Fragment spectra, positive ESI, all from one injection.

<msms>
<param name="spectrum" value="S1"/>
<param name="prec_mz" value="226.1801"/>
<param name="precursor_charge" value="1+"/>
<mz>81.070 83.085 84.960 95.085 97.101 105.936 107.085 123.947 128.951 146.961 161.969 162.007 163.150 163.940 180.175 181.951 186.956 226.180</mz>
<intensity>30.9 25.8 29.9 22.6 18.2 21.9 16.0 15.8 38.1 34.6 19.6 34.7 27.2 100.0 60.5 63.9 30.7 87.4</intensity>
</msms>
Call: Composition C13H24NO2+; not identified further. A better scan would help confirm this. Some main peaks are unassigned, so the spectrum may be mixed. tR 3.6 min.

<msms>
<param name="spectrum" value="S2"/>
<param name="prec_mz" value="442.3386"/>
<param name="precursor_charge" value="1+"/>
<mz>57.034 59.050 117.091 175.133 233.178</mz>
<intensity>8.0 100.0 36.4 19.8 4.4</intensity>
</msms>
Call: Likely PPG (7), CC(O)COC(C)COC(C)COC(C)COC(C)COC(C)COC(C)CO (C21H44O8, [M+NH4]+). Class: Organooxygen compounds. tR 3.7 min.
Ranked candidates for C21H44O8 [M+NH4]+: PPG (7), CC(O)COC(C)COC(C)COC(C)COC(C)COC(C)COC(C)CO 0.85 | CC(O)COCC(C)OCC(C)OCC(C)OCC(C)OCC(C)OCC(C)O 0.03 | other 0.12
Fragment ions: 175.133 = C9H19O3+ | 117.091 = C6H13O2+ | 59.050 = C3H7O+ | 57.034 = C3H5O+

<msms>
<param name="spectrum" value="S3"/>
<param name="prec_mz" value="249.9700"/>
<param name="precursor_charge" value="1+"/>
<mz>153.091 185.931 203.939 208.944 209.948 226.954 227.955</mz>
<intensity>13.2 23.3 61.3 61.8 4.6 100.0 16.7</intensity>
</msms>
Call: Likely inorganic or metal-containing ion. tR 3.7 min.

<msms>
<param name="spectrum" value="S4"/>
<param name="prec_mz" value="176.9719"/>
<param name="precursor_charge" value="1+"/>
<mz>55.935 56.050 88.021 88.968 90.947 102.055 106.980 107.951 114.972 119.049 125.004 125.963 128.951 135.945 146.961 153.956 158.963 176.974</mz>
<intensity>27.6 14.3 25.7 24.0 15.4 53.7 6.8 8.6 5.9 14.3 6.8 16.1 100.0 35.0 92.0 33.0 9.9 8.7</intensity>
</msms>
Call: Likely inorganic or metal-containing ion. tR 3.7 min.

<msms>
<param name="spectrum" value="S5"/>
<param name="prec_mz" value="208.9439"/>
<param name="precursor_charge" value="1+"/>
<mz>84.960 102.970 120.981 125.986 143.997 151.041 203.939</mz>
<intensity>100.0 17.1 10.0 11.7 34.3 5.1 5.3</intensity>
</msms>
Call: Likely inorganic or metal-containing ion. tR 3.7 min.

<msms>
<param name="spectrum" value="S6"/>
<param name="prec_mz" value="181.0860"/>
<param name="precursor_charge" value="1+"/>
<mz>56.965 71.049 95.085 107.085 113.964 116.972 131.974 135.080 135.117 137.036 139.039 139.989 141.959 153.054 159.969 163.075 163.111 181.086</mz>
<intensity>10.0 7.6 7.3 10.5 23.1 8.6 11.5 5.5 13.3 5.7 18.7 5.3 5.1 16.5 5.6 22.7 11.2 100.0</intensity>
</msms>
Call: Composition C10H13O3+; not identified further. tR 3.7 min.

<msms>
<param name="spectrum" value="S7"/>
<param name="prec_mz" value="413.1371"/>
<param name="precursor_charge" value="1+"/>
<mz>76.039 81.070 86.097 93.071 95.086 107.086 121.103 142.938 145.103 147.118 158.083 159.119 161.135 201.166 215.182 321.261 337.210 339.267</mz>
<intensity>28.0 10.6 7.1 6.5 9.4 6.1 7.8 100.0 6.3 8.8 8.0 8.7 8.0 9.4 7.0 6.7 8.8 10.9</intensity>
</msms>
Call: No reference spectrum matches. Formula: undetermined. Low-mass fragments fit 107.086 C8H11+, 95.086 C7H11+, 93.071 C7H9+, 86.097 C5H12N+, 81.070 C6H9+, 76.039 C2H6NO2+. tR 3.7 min.

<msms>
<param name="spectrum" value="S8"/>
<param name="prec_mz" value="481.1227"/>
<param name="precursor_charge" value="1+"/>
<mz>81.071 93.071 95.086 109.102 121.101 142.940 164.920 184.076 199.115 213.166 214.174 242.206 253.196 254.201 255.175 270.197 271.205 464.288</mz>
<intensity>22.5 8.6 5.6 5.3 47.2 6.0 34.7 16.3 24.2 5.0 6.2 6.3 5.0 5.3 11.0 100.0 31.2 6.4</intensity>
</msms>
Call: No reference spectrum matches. Tentative formulas, best first: C22H27Cl2N4O2S+, score 0.11. Low-mass fragments fit 121.101 C9H13+, 95.086 C7H11+, 93.071 C7H9+, 81.071 C6H9+. tR 3.7 min.

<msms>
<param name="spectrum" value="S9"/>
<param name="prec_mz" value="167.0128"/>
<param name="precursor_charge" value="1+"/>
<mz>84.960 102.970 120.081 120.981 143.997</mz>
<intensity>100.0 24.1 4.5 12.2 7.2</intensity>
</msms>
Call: Likely inorganic or metal-containing ion. tR 3.8 min.

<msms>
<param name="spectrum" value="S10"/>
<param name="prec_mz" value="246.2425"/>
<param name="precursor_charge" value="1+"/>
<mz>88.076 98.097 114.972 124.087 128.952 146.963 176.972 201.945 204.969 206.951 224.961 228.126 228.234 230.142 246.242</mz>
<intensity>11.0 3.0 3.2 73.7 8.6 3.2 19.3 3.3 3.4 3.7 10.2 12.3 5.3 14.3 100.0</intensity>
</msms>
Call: Tentative composition C14H32NO2+. tR 3.8 min.

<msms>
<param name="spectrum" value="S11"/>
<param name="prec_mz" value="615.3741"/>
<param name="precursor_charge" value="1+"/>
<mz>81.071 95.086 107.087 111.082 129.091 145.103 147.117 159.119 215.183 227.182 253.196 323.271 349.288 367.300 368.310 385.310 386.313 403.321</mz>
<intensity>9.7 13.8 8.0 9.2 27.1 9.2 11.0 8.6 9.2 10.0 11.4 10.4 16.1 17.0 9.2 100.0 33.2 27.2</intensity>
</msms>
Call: C32H55O11+; most likely C32H54O11 as [M+H]+. No structure assigned. Class: Steroids and steroid derivatives. A better scan would help confirm this. tR 3.8 min.
Fragment ions: 403.321 = C26H43O3+ | 385.310 = C26H41O2+ | 323.271 = C24H35+ | 253.196 = C19H25+ | 147.117 = C11H15+ | 129.091 = C7H13O2+ | 95.086 = C7H11+ | 81.071 = C6H9+

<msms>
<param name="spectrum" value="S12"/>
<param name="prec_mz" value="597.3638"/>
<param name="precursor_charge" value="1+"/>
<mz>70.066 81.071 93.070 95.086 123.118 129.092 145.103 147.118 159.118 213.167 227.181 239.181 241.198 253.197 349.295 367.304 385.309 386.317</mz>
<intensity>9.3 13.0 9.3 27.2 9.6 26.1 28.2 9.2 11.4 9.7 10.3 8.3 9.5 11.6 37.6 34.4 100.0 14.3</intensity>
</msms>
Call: C32H53O10+; most likely C32H54O11 as [M+H-H2O]+. No structure assigned. Class: Steroids and steroid derivatives. A better scan would help confirm this. tR 3.8 min.
Fragment ions: 386.317 = C26H42O2+• | 385.309 = C26H41O2+ | 349.295 = C19H41O5+ | 159.118 = C12H15+ | 123.118 = C9H15+ | 95.086 = C7H11+ | 93.070 = C7H9+ | 81.071 = C6H9+

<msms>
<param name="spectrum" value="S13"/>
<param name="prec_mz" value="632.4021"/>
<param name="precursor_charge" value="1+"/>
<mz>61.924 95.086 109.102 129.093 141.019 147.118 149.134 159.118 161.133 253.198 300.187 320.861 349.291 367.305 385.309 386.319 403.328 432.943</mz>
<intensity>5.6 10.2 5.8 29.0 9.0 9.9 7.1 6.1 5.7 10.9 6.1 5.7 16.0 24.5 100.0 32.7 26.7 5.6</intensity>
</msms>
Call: Tentative composition C32H58NO11+. This ion alone may not settle the call. Some main peaks are unassigned, so the spectrum may be mixed. tR 3.8 min.

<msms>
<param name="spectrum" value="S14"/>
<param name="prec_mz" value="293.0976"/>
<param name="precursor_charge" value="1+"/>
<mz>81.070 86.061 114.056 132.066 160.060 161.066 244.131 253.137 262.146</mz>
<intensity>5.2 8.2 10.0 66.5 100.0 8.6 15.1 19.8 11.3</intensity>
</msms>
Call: Likely EDTA, O=C(O)CN(CCN(CC(=O)O)CC(=O)O)CC(=O)O (C10H16N2O8, [M+H]+). Class: Carboxylic acids and derivatives. tR 3.8 min.
Ranked candidates for C10H16N2O8 [M+H]+: EDTA, O=C(O)CN(CCN(CC(=O)O)CC(=O)O)CC(=O)O 0.89 | other 0.11
Fragment ions: 160.060 = C6H10NO4+ loss of C4H7NO4 | 132.066 = C5H10NO3+ loss of C5H7NO5 | 114.056 = C5H8NO2+ loss of C5H9NO6 | 86.061 = C4H8NO+ | 81.070 = C6H9+

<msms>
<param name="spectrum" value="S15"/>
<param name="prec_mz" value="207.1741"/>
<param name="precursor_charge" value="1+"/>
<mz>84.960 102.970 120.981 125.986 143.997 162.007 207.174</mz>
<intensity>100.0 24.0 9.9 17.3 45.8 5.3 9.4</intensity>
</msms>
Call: Tentative composition C14H23O+. A better scan would help confirm this. Some main peaks are unassigned, so the spectrum may be mixed. tR 3.8 min.

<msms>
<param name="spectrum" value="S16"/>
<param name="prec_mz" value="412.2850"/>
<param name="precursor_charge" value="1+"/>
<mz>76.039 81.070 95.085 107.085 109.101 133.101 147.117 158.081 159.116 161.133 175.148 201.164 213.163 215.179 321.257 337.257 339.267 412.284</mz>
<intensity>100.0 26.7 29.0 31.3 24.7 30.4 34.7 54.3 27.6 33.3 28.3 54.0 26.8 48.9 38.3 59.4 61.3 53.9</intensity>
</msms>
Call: C26H38NO3+; most likely C26H41NO5 as [M+H-2H2O]+. No structure assigned. Class: Steroids and steroid derivatives. tR 3.8 min.
Fragment ions: 412.284 = C26H38NO3+ (precursor) | 339.267 = C24H35O+ loss of C2H3NO2 | 321.257 = C24H33+ loss of C2H5NO3 | 215.179 = C16H23+ loss of C10H15NO3 | 213.163 = C16H21+ loss of C10H17NO3 | 201.164 = C15H21+ | 175.148 = C13H19+ | 161.133 = C12H17+ | 159.116 = C12H15+ | 158.081 = C7H12NO3+ | 147.117 = C11H15+ | 133.101 = C10H13+ | 109.101 = C8H13+ | 107.085 = C8H11+ | 95.085 = C7H11+ | 81.070 = C6H9+ | 76.039 = C2H6NO2+

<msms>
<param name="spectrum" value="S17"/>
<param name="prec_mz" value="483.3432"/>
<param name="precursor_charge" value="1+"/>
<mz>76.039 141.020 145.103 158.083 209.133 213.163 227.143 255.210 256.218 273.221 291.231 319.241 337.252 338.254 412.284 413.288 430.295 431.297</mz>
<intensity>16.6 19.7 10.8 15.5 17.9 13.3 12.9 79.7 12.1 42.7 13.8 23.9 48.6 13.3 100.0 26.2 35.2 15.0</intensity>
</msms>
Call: Tentative composition C26H47N2O6+. tR 3.9 min.
Fragment ions: 430.295 = C26H40NO4+ loss of 2 H2O + NH3 | 412.284 = C26H38NO3+ loss of H9NO3 | 337.252 = C24H33O+ loss of C2H14N2O5 | 319.241 = C24H31+ loss of C2H16N2O6 | 291.231 = C19H31O2+ loss of C7H16N2O4 | 273.221 = C19H29O+ | 256.218 = C19H28+• | 255.210 = C19H27+ | 227.143 = C16H19O+ | 213.163 = C16H21+ | 209.133 = C16H17+ | 158.083 = C10H10N2+• | 76.039 = C2H6NO2+

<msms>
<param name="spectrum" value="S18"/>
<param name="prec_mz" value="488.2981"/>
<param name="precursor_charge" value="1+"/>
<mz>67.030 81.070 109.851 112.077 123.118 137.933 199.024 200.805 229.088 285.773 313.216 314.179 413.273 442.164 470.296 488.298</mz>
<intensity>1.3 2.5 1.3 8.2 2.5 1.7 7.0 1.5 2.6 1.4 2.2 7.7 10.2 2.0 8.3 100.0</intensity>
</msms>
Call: Tentative composition C26H43NNaO6+. A better scan would help confirm this. tR 3.9 min.

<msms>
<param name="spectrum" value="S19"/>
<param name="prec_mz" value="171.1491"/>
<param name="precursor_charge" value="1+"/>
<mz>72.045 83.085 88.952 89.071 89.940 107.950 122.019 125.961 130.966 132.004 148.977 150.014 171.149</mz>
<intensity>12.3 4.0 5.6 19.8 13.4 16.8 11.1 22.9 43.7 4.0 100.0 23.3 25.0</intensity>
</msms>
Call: Tentative composition C9H19N2O+. Some main peaks are unassigned, so the spectrum may be mixed. tR 3.9 min.

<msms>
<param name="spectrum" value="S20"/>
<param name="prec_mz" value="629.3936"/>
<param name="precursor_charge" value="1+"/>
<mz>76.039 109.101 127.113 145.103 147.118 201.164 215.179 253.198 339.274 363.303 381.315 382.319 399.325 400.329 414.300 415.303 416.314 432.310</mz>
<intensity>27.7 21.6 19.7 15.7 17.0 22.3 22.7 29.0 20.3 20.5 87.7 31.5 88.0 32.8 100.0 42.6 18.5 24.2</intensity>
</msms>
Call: Tentative composition C33H57O11+. A better scan would help confirm this. tR 3.9 min.

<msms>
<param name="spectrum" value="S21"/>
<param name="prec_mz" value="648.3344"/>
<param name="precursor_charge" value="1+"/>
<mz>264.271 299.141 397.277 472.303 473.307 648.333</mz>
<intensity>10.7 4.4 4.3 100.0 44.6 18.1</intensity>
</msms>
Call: C32H51NNaO11+; most likely C32H51NO11 as [M+Na]+. No structure assigned. tR 3.9 min.
Ranked candidates for C32H51NO11 [M+Na]+: CC(CCC(=O)NCC(=O)O)C1CCC2C3CCC4CC(OC5OC(C(=O)O)C(O)C(O)C5O)CCC4(C)C3CC(O)C12C (in silico) 0.09 | Glycochenodeoxycholic acid 3-glucuronide, CC(CCC(=O)NCC(=O)O)C1CCC2C3C(O)CC4CC(OC5OC(C(=O)O)C(O)C(O)C5O)CCC4(C)C3CCC12C 0.06 | CC(CCC(=O)NCC(=O)OC1OC(C(=O)O)C(O)C(O)C1O)C1CCC2C3CCC4CC(O)CCC4(C)C3CC(O)C12C (in silico) 0.05 | other 0.80
Fragment ions: 648.333 = C32H51NNaO11+ (precursor) | 472.303 = C26H43NNaO5+ loss of C6H8O6 | 397.277 = C19H41O8+

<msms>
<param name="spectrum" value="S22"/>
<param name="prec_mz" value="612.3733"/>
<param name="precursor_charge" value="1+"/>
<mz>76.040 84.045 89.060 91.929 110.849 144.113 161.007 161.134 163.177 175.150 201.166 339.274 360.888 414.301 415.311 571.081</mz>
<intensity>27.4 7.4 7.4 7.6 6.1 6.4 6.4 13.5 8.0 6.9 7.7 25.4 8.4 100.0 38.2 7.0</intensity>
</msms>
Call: C32H54NO10+; most likely C32H53NO10 as [M+H]+. No structure assigned. Class: Steroids and steroid derivatives. A better scan would help confirm this. tR 3.9 min.
Ranked candidates for C32H53NO10 [M+H]+: CC(CCC(=O)NCC(=O)O)C1CCC2C3C(O)CC4CC(OC5OC(CO)C(O)C(O)C5O)CCC4(C)C3CCC12C (in silico) 0.10 | CC(CCC(=O)NCC(=O)O)C1CCC2C3CCC4CC(OC5OC(CO)C(O)C(O)C5O)CCC4(C)C3CC(O)C12C 0.06 | other 0.84
Fragment ions: 414.301 = C26H40NO3+ loss of C6H14O7 | 161.007 = C5H5O6+ | 89.060 = C4H9O2+ | 84.045 = C4H6NO+ | 76.040 = C2H6NO2+

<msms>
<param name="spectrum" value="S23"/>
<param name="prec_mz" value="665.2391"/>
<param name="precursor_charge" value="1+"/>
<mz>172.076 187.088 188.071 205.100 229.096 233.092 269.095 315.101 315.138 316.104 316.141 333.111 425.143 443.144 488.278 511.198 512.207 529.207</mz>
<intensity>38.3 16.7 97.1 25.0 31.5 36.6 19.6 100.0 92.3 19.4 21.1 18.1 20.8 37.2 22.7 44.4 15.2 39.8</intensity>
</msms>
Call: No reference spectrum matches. Formula: undetermined. tR 3.9 min.

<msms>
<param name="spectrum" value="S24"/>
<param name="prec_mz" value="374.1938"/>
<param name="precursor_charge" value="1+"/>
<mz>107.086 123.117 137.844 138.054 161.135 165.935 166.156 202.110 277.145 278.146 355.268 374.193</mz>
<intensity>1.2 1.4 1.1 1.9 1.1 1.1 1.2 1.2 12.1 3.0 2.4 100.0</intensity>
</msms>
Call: Tentative composition C19H29NNaO5+. A better scan would help confirm this. tR 3.9 min.
Ranked candidates for C19H29NO5 [M+Na]+: dipivefrin, CNCC(O)c1ccc(OC(=O)C(C)(C)C)c(OC(=O)C(C)(C)C)c1 0.34 | other 0.66
Fragment ions: 374.193 = C19H29NNaO5+ (precursor) | 277.145 = C16H21O4+ loss of C3H8NNaO | 166.156 = C9H21NNa+ | 123.117 = C9H15+ | 107.086 = C8H11+

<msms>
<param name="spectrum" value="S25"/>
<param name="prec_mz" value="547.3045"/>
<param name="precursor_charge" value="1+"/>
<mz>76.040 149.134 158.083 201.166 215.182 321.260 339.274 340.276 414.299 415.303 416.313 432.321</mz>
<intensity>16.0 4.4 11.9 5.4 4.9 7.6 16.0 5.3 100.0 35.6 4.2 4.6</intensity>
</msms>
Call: [M+NH4]+ of C26H43NO8S; a weak lead is CC(CCC(=O)NCC(=O)O)C1CCC2C3C(O)CC4CC(OS(=O)(=O)O)CCC4(C)C3CCC12C or something close to it. Class: Steroids and steroid derivatives. tR 3.9 min.
Ranked candidates for C26H43NO8S [M+NH4]+: CC(CCC(=O)NCC(=O)O)C1CCC2C3C(O)CC4CC(OS(=O)(=O)O)CCC4(C)C3CCC12C 0.21 | glycodeoxycholic acid 3-sulfate, CC(CCC(=O)NCC(=O)O)C1CCC2C3CCC4CC(OS(=O)(=O)O)CCC4(C)C3CC(O)C12C 0.05 | glycochenodeoxycholic acid 7-sulfate, CC(CCC(=O)NCC(=O)O)C1CCC2C3C(OS(=O)(=O)O)CC4CC(O)CCC4(C)C3CCC12C 0.03 | other 0.71
Fragment ions: 215.182 = C13H27S+ | 201.166 = C12H25S+ | 158.083 = C10H10N2+• | 76.040 = C2H6NO2+

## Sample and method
Organism or sample type: Homo sapiens
Acquired on: Q Exactive
Preparation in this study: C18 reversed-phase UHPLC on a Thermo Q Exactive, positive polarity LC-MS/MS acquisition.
Method: C18 RP-UHPLC, positive mode, Q Exactive
Material: blood plasma
Title: ONR HumanStudy
MassIVE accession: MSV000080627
